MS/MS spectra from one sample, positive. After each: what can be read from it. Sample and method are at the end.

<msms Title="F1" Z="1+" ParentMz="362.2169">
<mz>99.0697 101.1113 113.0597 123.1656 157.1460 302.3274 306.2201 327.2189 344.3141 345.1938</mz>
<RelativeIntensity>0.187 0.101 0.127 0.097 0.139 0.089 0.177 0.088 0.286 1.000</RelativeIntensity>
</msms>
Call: Ion formula probably C17H32NO7+. A better scan would help confirm this. RT 440 s.

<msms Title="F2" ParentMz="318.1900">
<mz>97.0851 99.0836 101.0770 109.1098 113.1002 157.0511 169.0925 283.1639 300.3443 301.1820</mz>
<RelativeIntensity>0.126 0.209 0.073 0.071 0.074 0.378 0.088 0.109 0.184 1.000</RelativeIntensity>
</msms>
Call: The ion is C15H28NO6+. A better scan would help confirm this. Much of the strong signal is not assigned to this ion. RT 450 s.

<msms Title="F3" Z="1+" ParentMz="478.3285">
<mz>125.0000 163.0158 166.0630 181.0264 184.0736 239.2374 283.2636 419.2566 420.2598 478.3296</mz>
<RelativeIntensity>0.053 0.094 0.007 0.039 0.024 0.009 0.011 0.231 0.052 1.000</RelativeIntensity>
<annotation>"C2H6O4P+" "C5H8O4P+" "" "C5H10O5P+" "C5H15NO4P+" "C16H31O+" "C18H35O2+" "C21H40O6P+ loss of C3H9N" "" "C24H49NO6P+ precursor"</annotation>
</msms>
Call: Likely the lipid LPC O-16:2 (C24H48NO6P, [M+H]+). RT 452 s.

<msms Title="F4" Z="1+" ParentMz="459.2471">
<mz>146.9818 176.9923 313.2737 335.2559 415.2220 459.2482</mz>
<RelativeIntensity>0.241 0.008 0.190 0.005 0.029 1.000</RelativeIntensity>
<annotation>"C2H5NaO4P+" "" "C19H37O3+" "" "C19H37NaO6P+ loss of C2H4O" "C21H41NaO7P+ precursor"</annotation>
</msms>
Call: [M+Na]+ of C21H41O7P; a weak lead is C=COP(=O)(O)OCC(O)COC(=O)CCCCCCCCCCCCCCC or something close to it. Likely class: Glycerophospholipids. RT 454 s.
Candidates for C21H41O7P [M+Na]+, with the chance of each: C=COP(=O)(O)OCC(O)COC(=O)CCCCCCCCCCCCCCC (0.25); CCCCCCCCCCCCCCCC(=O)OCC(O)COP1(=O)OCCO1 (in silico) (0.10); none of these (0.65)

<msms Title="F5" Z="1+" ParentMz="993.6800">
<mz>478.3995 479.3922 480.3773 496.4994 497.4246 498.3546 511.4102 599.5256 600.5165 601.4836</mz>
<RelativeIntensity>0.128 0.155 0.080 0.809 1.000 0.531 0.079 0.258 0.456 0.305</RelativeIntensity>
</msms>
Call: Ion formula probably C48H101N2O14P2+. The selected precursor is its M+2 isotope peak. RT 454 s.

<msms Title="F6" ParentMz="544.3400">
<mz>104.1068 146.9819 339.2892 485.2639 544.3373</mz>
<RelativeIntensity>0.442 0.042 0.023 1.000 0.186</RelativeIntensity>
<annotation>"C5H14NO+" "" "" "C25H42O7P+ loss of C3H9N" "C28H51NO7P+ precursor"</annotation>
</msms>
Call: Likely the lipid LPC 20:4 (C28H50NO7P, [M+H]+). RT 467 s.

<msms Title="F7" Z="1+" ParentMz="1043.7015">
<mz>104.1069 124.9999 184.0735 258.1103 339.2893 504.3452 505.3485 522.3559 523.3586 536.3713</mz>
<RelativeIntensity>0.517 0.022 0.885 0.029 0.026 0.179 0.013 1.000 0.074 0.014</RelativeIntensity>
<annotation>"C5H14NO+" "" "C5H15NO4P+" "" "" "" "" "" "" ""</annotation>
</msms>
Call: The ion is C52H105N2O14P2+. Likely class: Glycerophospholipids. RT 469 s.

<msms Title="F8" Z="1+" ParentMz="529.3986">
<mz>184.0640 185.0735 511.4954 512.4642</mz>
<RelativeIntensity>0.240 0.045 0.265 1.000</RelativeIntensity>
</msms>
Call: Ion formula probably C32H53N2O4+. A better scan would help confirm this. Much of the strong signal is not assigned to this ion. RT 473 s.

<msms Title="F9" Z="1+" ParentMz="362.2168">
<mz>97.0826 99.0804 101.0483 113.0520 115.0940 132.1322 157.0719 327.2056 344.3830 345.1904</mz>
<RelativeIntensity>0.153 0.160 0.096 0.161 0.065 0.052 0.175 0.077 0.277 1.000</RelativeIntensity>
<annotation>"" "C6H11O+" "" "" "" "" "" "" "" "C17H29O7+ loss of NH3"</annotation>
</msms>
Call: C17H32NO7+; most likely C17H28O7 as [M+NH4]+. No structure assigned. A better scan would help confirm this. RT 474 s.

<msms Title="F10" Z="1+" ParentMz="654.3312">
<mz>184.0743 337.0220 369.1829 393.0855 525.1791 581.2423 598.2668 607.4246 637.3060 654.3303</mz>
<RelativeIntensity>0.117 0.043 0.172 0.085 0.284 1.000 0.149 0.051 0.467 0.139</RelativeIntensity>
<annotation>"" "" "C19H30O5P+" "C15H23O8P2+" "C25H35O8P2+" "C29H43O8P2+ loss of C4H11N" "C29H46NO8P2+ loss of C4H8" "" "C33H51O8P2+ loss of NH3" "C33H54NO8P2+ precursor"</annotation>
</msms>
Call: Ion formula probably C33H54NO8P2+. RT 476 s.
Candidates for C33H50O8P2 [M+NH4]+, with the chance of each: CC(C)(C)c1ccc(OP2(=O)OCC3(CO2)COP(=O)(Oc2ccc(C(C)(C)C)cc2C(C)(C)C)OC3)c(C(C)(C)C)c1 (0.33); none of these (0.67)

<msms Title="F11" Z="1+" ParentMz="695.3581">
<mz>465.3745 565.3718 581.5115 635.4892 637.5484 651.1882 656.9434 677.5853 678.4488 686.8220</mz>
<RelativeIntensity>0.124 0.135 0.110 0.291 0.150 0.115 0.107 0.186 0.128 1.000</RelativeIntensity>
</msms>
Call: Ion formula probably C35H57N2O8P2+. This ion alone may not settle the call. Much of the strong signal is not assigned to this ion. RT 476 s.

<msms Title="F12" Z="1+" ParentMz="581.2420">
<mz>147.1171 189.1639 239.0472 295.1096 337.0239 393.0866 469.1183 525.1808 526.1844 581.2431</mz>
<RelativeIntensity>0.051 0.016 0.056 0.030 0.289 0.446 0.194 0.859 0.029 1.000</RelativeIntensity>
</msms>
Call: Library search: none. No confident formula. Losses from the precursor: C4H8 to 525.1808. Low-mass fragments fit 147.1171 C11H15+. RT 478 s.

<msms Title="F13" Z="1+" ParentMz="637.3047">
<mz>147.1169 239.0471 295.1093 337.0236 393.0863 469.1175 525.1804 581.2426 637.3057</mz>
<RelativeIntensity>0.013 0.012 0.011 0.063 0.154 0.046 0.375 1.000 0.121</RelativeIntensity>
<annotation>"" "" "" "C11H15O8P2+" "C15H23O8P2+" "C21H27O8P2+" "C25H35O8P2+" "C29H43O8P2+ loss of C4H8" "C33H51O8P2+ precursor"</annotation>
</msms>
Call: Ion formula probably C33H51O8P2+. This ion alone may not settle the call. RT 484 s.

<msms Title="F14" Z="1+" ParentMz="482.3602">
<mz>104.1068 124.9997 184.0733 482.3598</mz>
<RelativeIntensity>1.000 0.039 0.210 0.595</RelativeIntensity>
<annotation>"C5H14NO+" "" "C5H15NO4P+" "C24H53NO6P+ precursor"</annotation>
</msms>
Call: Likely the lipid LPC O-16:0 (C24H52NO6P, [M+H]+). RT 502 s.

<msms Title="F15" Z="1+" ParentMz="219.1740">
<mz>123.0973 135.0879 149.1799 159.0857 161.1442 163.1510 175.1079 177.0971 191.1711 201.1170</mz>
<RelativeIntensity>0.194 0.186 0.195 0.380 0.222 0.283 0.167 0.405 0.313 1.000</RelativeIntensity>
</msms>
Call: Ion formula probably C15H23O+. A better scan would help confirm this. Much of the strong signal is not assigned to this ion. RT 504 s.

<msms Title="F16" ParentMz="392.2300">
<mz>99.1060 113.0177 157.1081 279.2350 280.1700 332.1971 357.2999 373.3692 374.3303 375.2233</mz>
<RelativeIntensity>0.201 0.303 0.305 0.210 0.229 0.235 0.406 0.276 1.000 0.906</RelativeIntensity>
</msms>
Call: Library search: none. No confident formula. Low-mass fragments fit 157.1081 C6H13N4O+. RT 513 s.

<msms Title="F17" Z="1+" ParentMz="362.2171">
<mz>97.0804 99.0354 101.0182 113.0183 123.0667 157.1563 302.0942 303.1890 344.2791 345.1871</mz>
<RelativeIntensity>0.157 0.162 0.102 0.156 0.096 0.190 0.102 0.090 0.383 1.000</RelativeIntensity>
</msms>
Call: The ion is C17H32NO7+. A better scan would help confirm this. RT 515 s.

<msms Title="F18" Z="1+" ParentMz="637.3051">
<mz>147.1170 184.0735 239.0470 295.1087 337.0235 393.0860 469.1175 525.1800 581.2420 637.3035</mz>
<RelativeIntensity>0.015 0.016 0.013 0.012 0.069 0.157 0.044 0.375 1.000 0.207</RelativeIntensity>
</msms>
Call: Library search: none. Tentative formulas, best first: C29H49O15+ 0.86. The first would be C29H48O15 as [M+H]+. Under C29H49O15+: main product ions: 581.2420 C25H41O15+, 525.1800 C21H33O15+, 469.1175 C17H25O15+, 393.0860 C11H21O15+, 337.0235 C7H13O15+. Losses from the precursor: C4H8 to 581.2420. RT 515 s.

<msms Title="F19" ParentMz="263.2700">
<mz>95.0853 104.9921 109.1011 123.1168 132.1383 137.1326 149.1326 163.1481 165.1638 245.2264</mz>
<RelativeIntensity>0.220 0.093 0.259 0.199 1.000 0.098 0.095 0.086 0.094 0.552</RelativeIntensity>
<annotation>"C7H11+" "" "C8H13+" "C9H15+" "C7H18NO+" "C10H17+" "" "" "" ""</annotation>
</msms>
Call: Ion formula probably C14H35N2O2+. A better scan would help confirm this. RT 517 s.

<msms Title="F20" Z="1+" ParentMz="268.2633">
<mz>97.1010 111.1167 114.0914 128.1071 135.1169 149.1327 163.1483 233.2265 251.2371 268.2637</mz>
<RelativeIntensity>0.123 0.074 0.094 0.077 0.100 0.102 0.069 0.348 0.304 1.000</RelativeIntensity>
<annotation>"C7H13+" "C8H15+" "C6H12NO+" "C7H14NO+" "C10H15+" "" "" "C17H29+ loss of H2O + NH3" "C17H31O+ loss of NH3" "C17H34NO+ precursor"</annotation>
</msms>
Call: Likely the lipid FA 17:1 amide (C17H33NO, [M+H]+). RT 524 s.

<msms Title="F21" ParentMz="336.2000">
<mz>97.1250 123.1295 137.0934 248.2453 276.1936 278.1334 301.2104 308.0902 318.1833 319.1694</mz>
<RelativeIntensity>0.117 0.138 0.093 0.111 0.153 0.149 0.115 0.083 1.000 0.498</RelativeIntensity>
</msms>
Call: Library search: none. No confident formula. RT 526 s.

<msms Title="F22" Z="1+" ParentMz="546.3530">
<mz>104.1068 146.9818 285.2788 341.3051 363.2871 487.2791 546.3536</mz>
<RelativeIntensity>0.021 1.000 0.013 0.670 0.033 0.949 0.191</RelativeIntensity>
<annotation>"" "C2H5NaO4P+" "" "C21H41O3+" "" "C23H45NaO7P+ loss of C3H9N" "C26H54NNaO7P+ precursor"</annotation>
</msms>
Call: Likely the lipid LPC 18:0 (C26H54NO7P, [M+Na]+). RT 526 s.

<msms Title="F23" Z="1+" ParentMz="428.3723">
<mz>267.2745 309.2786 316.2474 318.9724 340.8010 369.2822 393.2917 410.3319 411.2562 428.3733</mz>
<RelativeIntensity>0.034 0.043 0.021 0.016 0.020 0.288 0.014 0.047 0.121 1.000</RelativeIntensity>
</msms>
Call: Ion formula probably C25H50NO4+. RT 529 s.

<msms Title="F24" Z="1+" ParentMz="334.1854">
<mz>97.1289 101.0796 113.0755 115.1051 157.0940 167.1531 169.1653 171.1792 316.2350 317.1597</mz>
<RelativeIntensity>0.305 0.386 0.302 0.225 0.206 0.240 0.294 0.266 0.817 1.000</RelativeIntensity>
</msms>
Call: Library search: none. No confident formula. Losses from the precursor: NH3 to 317.1597. RT 534 s.

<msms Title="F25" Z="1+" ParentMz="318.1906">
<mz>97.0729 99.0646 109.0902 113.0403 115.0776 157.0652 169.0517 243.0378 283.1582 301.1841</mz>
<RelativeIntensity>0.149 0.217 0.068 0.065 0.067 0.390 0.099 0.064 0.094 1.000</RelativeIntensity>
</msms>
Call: The ion is C15H28NO6+. A better scan would help confirm this. RT 536 s.

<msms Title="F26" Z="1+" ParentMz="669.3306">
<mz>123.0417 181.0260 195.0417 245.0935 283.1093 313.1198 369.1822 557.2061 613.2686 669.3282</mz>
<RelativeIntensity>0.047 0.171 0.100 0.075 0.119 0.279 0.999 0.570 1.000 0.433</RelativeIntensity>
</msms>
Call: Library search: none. Tentative formulas, best first: C41H46N2NaO5+ 0.12. Losses from the precursor: C4H8 to 613.2686. RT 541 s.

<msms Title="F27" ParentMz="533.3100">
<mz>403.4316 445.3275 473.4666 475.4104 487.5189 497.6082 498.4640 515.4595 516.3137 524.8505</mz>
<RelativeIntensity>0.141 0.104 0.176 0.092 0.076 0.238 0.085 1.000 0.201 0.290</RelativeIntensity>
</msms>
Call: Ion formula probably C30H45O8+. A better scan would help confirm this. Much of the strong signal is not assigned to this ion. RT 544 s.

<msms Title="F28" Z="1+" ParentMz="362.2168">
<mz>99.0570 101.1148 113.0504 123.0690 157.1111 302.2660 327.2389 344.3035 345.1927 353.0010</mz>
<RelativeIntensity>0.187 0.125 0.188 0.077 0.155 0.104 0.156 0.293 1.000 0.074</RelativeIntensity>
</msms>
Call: The ion is C17H32NO7+. A better scan would help confirm this. RT 547 s.

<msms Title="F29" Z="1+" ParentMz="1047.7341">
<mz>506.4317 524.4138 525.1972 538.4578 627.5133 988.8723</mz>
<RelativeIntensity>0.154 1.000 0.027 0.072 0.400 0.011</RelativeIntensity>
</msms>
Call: The ion is C52H109N2O14P2+. A better scan would help confirm this. Much of the strong signal is not assigned to this ion. RT 549 s.

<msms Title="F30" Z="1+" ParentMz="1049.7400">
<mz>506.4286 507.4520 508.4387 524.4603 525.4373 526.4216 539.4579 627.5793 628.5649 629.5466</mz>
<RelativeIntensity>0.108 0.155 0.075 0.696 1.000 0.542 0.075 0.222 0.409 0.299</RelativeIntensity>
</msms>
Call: The ion is C52H109N2O14P2+. The selected precursor is its M+2 isotope peak. RT 552 s.

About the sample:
Organism or sample type: Homo sapiens
Mass spectrometer: LTQ Velos ETD
Method: LC-MS/MS lipidomics positive mode
Clinical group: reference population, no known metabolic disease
Material: blood plasma
Study: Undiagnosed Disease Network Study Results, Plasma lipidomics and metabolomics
